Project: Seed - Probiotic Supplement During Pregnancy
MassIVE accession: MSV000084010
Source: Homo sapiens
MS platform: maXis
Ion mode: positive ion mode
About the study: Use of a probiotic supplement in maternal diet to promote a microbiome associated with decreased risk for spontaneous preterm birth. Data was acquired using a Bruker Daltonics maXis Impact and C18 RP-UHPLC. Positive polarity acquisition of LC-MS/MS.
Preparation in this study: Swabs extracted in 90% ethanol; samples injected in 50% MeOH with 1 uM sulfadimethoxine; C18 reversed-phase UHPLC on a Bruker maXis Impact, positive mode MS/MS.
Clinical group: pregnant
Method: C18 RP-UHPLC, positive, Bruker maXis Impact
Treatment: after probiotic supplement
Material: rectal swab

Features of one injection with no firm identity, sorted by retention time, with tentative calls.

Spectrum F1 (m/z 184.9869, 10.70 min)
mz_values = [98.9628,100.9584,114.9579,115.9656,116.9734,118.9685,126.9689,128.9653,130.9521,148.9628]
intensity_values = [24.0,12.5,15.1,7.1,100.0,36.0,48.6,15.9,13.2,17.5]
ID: Likely inorganic or metal-containing ion.

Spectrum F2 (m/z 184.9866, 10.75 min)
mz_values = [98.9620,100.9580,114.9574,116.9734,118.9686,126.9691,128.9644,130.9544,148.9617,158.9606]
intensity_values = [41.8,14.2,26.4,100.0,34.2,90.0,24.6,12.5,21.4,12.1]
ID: Likely inorganic or metal-containing ion.

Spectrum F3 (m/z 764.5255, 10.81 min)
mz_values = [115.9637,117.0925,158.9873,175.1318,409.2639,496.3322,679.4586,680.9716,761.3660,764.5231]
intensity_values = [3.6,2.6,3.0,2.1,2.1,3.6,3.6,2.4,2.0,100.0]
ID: Ion formula probably C43H75NO8P+. This scan alone may not settle the call.
Assigned peaks: m/z 117.0925 C6H13O2+ | m/z 175.1318 C9H19O3+ | m/z 764.5231 C43H75NO8P+ (precursor)

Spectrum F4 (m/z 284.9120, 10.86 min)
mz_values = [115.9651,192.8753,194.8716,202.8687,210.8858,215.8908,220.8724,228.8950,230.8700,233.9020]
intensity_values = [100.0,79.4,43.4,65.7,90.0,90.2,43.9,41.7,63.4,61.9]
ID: Likely inorganic or metal-containing ion.

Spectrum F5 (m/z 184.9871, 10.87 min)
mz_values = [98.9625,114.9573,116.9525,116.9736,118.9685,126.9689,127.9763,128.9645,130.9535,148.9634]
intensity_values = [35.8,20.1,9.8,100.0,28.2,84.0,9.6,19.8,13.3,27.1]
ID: Likely inorganic or metal-containing ion.

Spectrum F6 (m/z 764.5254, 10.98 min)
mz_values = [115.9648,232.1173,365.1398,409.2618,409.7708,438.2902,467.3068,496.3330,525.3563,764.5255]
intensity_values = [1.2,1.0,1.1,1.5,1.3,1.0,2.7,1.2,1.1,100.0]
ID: Ion formula probably C43H75NO8P+.
Assigned peaks: m/z 232.1173 C10H18NO5+ | m/z 764.5255 C43H75NO8P+ (precursor)

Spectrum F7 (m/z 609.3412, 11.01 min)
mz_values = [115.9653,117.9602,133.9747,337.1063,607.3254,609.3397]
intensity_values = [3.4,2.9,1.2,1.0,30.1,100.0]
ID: Ion formula probably C34H50NaO8+. This scan alone may not settle the call.

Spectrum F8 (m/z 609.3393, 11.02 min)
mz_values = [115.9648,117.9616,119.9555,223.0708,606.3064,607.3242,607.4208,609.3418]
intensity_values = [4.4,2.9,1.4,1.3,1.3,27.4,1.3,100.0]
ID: Ion formula probably C34H50NaO8+. This scan alone may not settle the call.

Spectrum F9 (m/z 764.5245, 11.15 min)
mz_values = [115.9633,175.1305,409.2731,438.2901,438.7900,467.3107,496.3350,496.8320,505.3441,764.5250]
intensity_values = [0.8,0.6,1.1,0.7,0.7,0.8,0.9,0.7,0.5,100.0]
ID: Ion formula probably C43H75NO8P+.
Assigned peaks: m/z 467.3107 C23H48O7P+ | m/z 496.3350 C24H51NO7P+ | m/z 505.3441 C30H50O4P+ | m/z 764.5250 C43H75NO8P+ (precursor)

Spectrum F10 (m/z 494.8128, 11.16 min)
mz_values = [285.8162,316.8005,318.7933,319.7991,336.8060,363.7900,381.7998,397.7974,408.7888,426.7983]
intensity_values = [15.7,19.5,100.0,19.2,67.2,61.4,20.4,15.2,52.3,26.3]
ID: Likely inorganic or metal-containing ion.

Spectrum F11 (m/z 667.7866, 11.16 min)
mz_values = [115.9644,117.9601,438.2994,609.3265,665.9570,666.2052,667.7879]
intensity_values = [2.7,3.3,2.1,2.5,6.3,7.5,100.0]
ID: Likely inorganic or metal-containing ion. This scan alone may not settle the call.

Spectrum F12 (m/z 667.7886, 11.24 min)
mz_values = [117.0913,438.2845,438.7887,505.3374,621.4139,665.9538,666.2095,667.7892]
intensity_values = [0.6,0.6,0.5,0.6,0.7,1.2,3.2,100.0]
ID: Likely inorganic or metal-containing ion. This scan alone may not settle the call.

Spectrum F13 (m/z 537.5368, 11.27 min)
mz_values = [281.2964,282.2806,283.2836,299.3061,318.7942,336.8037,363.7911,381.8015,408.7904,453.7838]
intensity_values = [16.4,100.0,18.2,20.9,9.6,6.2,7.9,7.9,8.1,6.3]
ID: [M+H]+ of C34H68N2O2; a weak lead is N-[2-(hexadecanoylamino)ethyl]hexadecanamide, CCCCCCCCCCCCCCCC(=O)NCCNC(=O)CCCCCCCCCCCCCCC or something close to it.
Ranked candidates for C34H68N2O2 [M+H]+: N-[2-(hexadecanoylamino)ethyl]hexadecanamide, CCCCCCCCCCCCCCCC(=O)NCCNC(=O)CCCCCCCCCCCCCCC 0.66 | other 0.34
Assigned peaks: m/z 281.2964 C18H37N2+ | m/z 282.2806 C18H36NO+ | m/z 299.3061 C18H39N2O+

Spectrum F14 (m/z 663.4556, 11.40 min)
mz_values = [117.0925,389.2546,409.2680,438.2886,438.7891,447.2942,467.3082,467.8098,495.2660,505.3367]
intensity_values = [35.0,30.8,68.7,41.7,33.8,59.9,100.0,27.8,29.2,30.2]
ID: Ion formula probably C42H64O4P+. This scan alone may not settle the call.

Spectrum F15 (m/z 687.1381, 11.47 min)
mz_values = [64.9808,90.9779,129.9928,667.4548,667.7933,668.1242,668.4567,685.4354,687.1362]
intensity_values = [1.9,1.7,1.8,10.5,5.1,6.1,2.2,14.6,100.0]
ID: Likely inorganic or metal-containing ion. This scan alone may not settle the call.

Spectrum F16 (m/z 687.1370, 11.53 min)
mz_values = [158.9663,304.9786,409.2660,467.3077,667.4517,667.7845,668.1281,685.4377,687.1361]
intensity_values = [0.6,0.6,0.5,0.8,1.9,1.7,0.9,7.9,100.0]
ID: Likely inorganic or metal-containing ion. This scan alone may not settle the call.

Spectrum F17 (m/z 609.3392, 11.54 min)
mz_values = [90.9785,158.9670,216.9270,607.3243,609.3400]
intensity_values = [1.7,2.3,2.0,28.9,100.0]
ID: Ion formula probably C34H50NaO8+.

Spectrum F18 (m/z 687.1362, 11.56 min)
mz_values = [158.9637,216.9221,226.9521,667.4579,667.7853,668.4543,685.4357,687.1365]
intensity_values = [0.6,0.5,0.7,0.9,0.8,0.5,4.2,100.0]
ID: Likely inorganic or metal-containing ion. This scan alone may not settle the call.

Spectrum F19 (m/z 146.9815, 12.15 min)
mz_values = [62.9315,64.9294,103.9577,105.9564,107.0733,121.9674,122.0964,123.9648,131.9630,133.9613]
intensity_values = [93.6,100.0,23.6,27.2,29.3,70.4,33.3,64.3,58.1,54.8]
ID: Likely inorganic or metal-containing ion.

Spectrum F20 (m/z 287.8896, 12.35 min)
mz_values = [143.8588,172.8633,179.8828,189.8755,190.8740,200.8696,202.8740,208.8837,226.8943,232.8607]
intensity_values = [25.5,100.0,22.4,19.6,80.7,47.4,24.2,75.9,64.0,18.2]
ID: Likely inorganic or metal-containing ion.

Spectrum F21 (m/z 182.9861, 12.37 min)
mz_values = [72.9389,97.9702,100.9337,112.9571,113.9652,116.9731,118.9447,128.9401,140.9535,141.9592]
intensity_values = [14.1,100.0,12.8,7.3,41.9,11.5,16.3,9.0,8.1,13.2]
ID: Likely inorganic or metal-containing ion.
